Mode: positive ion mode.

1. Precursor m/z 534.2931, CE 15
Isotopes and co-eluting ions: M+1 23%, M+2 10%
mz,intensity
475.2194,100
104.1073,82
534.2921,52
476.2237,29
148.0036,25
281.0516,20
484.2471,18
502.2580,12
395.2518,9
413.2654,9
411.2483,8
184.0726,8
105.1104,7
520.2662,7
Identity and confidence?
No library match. No confident formula. Low-mass fragments fit 104.1073 C5H14NO+. Elutes at 3.4 min.

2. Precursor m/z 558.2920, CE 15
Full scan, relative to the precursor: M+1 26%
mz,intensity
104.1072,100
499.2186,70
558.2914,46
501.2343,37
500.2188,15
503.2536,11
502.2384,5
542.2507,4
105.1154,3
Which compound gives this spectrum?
Ion formula probably C26H50KNO7P+. Another ion of the same compound would help confirm this. Confidence 0.51. Elutes at 3.7 min.
Peak assignments: m/z 104.1072 C5H14NO+ | m/z 500.2188 C22H40KNO7P+ | m/z 503.2536 C23H45KO7P+ | m/z 558.2914 C26H50KNO7P+ precursor

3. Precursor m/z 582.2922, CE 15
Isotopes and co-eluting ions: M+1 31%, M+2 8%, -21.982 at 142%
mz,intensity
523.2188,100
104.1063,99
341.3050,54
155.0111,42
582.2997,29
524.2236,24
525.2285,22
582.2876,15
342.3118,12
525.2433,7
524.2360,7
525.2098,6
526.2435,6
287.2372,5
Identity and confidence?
Ion formula probably C28H50KNO7P+. Confidence 0.58. Elutes at 4.3 min.
Peak assignments: m/z 104.1063 C5H14NO+ | m/z 287.2372 C20H31O+ | m/z 341.3050 C21H41O3+ | m/z 582.2997 C28H50KNO7P+ precursor

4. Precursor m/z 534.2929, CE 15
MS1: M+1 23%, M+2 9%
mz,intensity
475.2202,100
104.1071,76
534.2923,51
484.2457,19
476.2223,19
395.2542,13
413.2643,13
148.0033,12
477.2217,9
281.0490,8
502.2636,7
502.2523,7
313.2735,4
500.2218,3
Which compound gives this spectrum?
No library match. No confident formula. Low-mass fragments fit 104.1071 C5H14NO+. Elutes at 4.2 min.

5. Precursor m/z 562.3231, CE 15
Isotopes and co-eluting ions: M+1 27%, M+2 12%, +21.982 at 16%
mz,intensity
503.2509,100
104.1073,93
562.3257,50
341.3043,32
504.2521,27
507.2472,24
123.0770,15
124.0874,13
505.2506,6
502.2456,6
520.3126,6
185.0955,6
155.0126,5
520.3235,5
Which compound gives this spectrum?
Ion formula probably C26H54KNO7P+. This scan alone may not settle the call. Elutes at 4.5 min.

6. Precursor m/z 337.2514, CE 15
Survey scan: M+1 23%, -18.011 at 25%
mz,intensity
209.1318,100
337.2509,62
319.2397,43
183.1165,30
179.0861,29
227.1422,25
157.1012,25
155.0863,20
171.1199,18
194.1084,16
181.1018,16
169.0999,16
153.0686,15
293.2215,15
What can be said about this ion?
Reads as calcium adduct ion (CaC18H37N2O+). Confidence 0.60. Elutes at 3.9 min.

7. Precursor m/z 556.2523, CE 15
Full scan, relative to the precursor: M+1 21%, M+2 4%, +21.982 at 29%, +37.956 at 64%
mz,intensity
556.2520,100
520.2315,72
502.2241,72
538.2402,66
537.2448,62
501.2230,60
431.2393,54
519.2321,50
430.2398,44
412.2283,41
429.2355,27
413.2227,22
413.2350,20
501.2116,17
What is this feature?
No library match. No confident formula. Mass differences fit 3 H2O to 502.2241. Elutes at 2.7 min.

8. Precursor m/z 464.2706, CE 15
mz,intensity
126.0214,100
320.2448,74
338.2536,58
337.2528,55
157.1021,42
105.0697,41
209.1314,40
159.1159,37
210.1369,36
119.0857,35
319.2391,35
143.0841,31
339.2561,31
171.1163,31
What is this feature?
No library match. No confident formula. Low-mass fragments fit 171.1163 C13H15+, 119.0857 C9H11+, 105.0697 C8H9+. Elutes at 2.5 min.

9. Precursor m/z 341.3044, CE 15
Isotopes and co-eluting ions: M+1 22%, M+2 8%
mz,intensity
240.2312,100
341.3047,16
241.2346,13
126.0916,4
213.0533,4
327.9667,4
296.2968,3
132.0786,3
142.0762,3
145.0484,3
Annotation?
Ion formula probably C21H41O3+. May be an in-source fragment. Some main peaks are unassigned, so the spectrum may be mixed. Elutes at 5.0 min.

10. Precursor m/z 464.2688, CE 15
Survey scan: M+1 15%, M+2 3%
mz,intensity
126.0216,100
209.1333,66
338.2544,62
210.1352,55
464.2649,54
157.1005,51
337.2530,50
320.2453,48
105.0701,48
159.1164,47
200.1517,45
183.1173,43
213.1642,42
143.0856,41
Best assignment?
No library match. No confident formula. Low-mass fragments fit 159.1164 C12H15+, 157.1005 C12H13+, 143.0856 C11H11+, 105.0701 C8H9+. Elutes at 4.1 min.

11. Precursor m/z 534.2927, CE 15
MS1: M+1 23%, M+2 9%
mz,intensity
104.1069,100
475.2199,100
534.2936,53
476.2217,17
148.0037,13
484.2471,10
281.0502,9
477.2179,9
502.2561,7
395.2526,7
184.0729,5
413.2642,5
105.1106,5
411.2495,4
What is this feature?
Likely the lipid LPC 16:0 (C24H50NO7P, [M+K]+). Elutes at 3.7 min.

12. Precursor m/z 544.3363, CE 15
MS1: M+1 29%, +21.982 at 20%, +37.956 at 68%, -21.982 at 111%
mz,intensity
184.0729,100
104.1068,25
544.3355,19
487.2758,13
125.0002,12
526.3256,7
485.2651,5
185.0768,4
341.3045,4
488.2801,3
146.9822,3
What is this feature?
Likely the lipid LPC 20:4 (C28H50NO7P, [M+H]+). Confidence 0.89. Elutes at 4.8 min.
Peak assignments: m/z 104.1068 C5H14NO+ | m/z 125.0002 C2H6O4P+ | m/z 184.0729 C5H15NO4P+ | m/z 485.2651 C25H42O7P+ | m/z 544.3355 C28H51NO7P+ precursor

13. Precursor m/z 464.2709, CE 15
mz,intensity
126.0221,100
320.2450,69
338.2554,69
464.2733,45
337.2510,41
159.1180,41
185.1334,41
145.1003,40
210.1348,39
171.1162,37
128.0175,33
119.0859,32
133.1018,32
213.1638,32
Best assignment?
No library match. No confident formula. Low-mass fragments fit 171.1162 C13H15+, 119.0859 C9H11+. Elutes at 3.9 min.

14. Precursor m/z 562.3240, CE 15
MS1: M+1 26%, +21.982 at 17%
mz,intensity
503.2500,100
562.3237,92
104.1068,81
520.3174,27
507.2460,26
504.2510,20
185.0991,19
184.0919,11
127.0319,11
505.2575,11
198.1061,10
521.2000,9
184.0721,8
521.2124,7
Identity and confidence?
Ion formula probably C26H54KNO7P+. Another ion of the same compound would help confirm this. Elutes at 3.9 min.

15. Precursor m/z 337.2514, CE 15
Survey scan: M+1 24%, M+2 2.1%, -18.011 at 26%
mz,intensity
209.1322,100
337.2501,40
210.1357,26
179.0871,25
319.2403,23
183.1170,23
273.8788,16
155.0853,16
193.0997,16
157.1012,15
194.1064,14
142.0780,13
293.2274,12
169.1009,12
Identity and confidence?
Reads as calcium adduct ion (CaC18H37N2O+). Confidence 0.60. Elutes at 3.1 min.

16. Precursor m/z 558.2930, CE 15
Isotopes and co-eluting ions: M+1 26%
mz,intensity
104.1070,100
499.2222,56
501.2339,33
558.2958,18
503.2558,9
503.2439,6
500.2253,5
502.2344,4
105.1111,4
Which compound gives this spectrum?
Tentatively the lipid LPC 18:2 (C26H50NO7P, [M+K]+). Confidence 0.66. Elutes at 4.6 min.
Peak assignments: m/z 104.1070 C5H14NO+ | m/z 499.2222 C23H41KO7P+ | m/z 558.2958 C26H50KNO7P+ precursor

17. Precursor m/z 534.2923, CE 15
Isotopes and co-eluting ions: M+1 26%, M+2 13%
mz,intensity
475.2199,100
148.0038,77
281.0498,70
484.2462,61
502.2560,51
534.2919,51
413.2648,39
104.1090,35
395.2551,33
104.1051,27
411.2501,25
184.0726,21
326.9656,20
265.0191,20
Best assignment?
Ion formula probably C24H50KNO7P+. This scan alone may not settle the call. Elutes at 3.2 min.

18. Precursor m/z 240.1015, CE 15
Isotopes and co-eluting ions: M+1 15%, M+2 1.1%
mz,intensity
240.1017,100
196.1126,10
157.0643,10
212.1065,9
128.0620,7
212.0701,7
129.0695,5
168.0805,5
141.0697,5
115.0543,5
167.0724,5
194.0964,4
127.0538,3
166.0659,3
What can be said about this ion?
Ion formula probably C15H14NO2+. Confidence 0.54. Elutes at 4.9 min.
Peak assignments: m/z 115.0543 C9H7+ | m/z 127.0538 C10H7+ | m/z 128.0620 C10H8+• | m/z 129.0695 C10H9+ | m/z 141.0697 C11H9+ | m/z 157.0643 C11H9O+ | m/z 166.0659 C12H8N+ | m/z 167.0724 C12H9N+• | m/z 168.0805 C12H10N+ | m/z 194.0964 C14H12N+ | m/z 196.1126 C14H14N+ | m/z 212.0701 C13H10NO2+ | m/z 212.1065 C14H14NO+ | m/z 240.1017 C15H14NO2+ precursor
Possible structures for C15H13NO2 [M+H]+ (probability): 4-(6,7-dihydro-5H-cyclopenta[b]pyridin-3-yl)benzoic acid, O=C(O)c1ccc(-c2cnc3c(c2)CCC3)cc1 0.06 | 5-(2,3-dihydro-1H-inden-5-yl)pyridine-3-carboxylic acid, O=C(O)c1cncc(-c2ccc3c(c2)CCC3)c1 0.05 | not listed 0.89

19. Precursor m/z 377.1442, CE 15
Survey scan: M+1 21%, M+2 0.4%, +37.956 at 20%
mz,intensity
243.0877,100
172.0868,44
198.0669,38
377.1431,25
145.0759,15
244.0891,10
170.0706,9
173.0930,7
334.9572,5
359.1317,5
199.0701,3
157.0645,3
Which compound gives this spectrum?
Tentatively Riboflavin, Cc1cc2nc3c(=O)[nH]c(=O)nc-3n(CC(O)C(O)C(O)CO)c2cc1C (C17H20N4O6, [M+H]+). Class: Pteridines and derivatives. Confidence 0.62. Elutes at 5.0 min.
Peak assignments: m/z 145.0759 C9H9N2+ | m/z 170.0706 C10H8N3+ | m/z 172.0868 C10H10N3+ | m/z 198.0669 C11H8N3O+ | m/z 243.0877 C12H11N4O2+ | m/z 377.1431 C17H21N4O6+ precursor
Possible structures for C17H20N4O6 [M+H]+ (probability): Riboflavin, Cc1cc2nc3c(=O)[nH]c(=O)nc-3n(CC(O)C(O)C(O)CO)c2cc1C 0.62 | not listed 0.38

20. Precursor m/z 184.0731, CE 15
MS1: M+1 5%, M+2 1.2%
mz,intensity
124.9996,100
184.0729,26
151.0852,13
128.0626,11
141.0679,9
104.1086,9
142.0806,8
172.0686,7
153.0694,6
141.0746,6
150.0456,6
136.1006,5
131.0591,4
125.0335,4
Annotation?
Ion formula probably C5H15NO4P+. May be an in-source fragment. Confidence 0.62. Elutes at 3.5 min.
Peak assignments: m/z 124.9996 C2H6O4P+ | m/z 141.0679 C4H14O3P+ | m/z 184.0729 C5H15NO4P+ precursor

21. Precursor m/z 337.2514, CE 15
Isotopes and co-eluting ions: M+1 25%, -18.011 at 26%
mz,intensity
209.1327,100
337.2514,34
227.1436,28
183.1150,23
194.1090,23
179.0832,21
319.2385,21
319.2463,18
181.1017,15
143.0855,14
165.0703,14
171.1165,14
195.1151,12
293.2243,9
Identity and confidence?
Reads as calcium adduct ion (CaC18H37N2O+). Confidence 0.60. Elutes at 4.2 min.

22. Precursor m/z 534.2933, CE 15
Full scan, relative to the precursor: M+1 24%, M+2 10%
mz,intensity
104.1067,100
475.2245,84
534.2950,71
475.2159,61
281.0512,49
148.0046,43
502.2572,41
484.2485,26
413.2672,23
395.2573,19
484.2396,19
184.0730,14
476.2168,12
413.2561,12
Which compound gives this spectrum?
Ion formula probably C24H50KNO7P+. This scan alone may not settle the call. Elutes at 4.8 min.

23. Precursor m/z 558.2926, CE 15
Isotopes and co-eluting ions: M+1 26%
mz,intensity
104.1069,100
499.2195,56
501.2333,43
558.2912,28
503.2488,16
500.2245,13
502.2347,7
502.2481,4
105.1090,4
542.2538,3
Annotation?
The ion is C26H50KNO7P+. Another ion of the same compound would help confirm this. Elutes at 4.3 min.

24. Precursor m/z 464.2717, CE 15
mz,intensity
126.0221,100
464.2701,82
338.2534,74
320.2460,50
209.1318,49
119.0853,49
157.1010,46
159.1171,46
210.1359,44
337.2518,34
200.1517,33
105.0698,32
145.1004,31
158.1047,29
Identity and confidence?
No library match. No confident formula. Low-mass fragments fit 159.1171 C12H15+, 157.1010 C12H13+, 119.0853 C9H11+, 105.0698 C8H9+. Elutes at 3.0 min.

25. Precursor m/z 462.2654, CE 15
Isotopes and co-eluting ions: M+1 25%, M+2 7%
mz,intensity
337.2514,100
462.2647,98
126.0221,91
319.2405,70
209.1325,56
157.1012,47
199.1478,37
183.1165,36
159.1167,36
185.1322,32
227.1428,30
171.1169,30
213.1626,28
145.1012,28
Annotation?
Ion formula probably C26H40NO4S+. Confidence 0.64. Elutes at 2.3 min.
Peak assignments: m/z 126.0221 C2H8NO3S+ | m/z 145.1012 C11H13+ | m/z 157.1012 C12H13+ | m/z 159.1167 C12H15+ | m/z 171.1169 C13H15+ | m/z 183.1165 C14H15+ | m/z 185.1322 C14H17+ | m/z 199.1478 C15H19+ | m/z 209.1325 C16H17+ | m/z 227.1428 C16H19O+ | m/z 337.2514 C24H33O+ | m/z 462.2647 C26H40NO4S+ precursor

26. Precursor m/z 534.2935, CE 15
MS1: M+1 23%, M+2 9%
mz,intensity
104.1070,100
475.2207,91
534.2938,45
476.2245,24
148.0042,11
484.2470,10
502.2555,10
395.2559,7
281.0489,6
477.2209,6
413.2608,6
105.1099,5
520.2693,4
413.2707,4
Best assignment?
Likely the lipid LPC 16:0 (C24H50NO7P, [M+K]+). Confidence 0.83. Elutes at 4.5 min.
Peak assignments: m/z 104.1070 C5H14NO+ | m/z 475.2207 C21H41KO7P+ | m/z 534.2938 C24H50KNO7P+ precursor

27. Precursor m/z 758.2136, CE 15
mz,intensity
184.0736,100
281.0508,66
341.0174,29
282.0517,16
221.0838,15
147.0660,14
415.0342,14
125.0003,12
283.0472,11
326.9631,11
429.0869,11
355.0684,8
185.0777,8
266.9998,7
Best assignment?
Likely siloxane background ion. This scan alone may not settle the call. Confidence 0.93. The spectrum may be mixed. Elutes at 4.8 min.

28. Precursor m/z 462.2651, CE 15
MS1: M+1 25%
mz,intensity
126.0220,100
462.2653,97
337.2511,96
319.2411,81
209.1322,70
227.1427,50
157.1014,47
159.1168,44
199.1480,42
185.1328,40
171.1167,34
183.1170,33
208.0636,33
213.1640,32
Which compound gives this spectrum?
Ion formula probably C26H40NO4S+. Confidence 0.64. Elutes at 3.1 min.
Peak assignments: m/z 126.0220 C2H8NO3S+ | m/z 157.1014 C12H13+ | m/z 159.1168 C12H15+ | m/z 171.1167 C13H15+ | m/z 183.1170 C14H15+ | m/z 185.1328 C14H17+ | m/z 199.1480 C15H19+ | m/z 208.0636 C7H14NO4S+ | m/z 209.1322 C16H17+ | m/z 213.1640 C16H21+ | m/z 227.1427 C16H19O+ | m/z 319.2411 C24H31+ | m/z 462.2653 C26H40NO4S+ precursor

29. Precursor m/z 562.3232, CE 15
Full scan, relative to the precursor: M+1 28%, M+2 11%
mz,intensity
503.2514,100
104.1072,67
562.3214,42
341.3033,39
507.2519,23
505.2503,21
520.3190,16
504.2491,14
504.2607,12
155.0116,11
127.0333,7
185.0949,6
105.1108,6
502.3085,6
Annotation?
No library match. No confident formula. Mass differences fit C3H9N to 503.2514. Low-mass fragments fit 104.1072 C5H14NO+. Elutes at 4.7 min.

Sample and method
MS platform: Waters SYNAPT G2-S
